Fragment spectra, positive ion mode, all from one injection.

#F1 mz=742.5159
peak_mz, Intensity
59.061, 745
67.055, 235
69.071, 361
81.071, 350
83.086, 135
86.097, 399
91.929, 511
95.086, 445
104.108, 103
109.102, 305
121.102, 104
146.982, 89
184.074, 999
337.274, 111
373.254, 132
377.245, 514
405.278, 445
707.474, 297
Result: Small ions: 121.102 C9H13+, 109.102 C8H13+, 104.108 C5H14NO+, 95.086 C7H11+, 86.097 C5H12N+, 83.086 C6H11+, 81.071 C6H9+, 69.071 C5H9+, 67.055 C5H7+, 59.061 C2H7N2+. Observed at 11.5 min.

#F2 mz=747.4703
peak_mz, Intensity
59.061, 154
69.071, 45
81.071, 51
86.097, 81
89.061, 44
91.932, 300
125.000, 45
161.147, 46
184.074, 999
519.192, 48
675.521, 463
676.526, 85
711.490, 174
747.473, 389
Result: Small ions: 86.097 C5H12N+, 81.071 C6H9+, 59.061 C2H7N2+. Observed at 11.5 min.

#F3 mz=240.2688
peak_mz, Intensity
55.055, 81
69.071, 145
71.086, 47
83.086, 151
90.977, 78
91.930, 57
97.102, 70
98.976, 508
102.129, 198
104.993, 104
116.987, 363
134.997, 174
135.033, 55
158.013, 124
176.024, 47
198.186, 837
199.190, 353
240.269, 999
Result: Small ions: 102.129 C6H16N+, 97.102 C7H13+, 83.086 C6H11+, 71.086 C5H11+, 69.071 C5H9+, 55.055 C4H7+. Observed at 11.5 min.

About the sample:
MS platform: Q-Exactive
Preparation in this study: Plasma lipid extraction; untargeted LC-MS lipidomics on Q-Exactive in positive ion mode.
Run type: pooled QC
Data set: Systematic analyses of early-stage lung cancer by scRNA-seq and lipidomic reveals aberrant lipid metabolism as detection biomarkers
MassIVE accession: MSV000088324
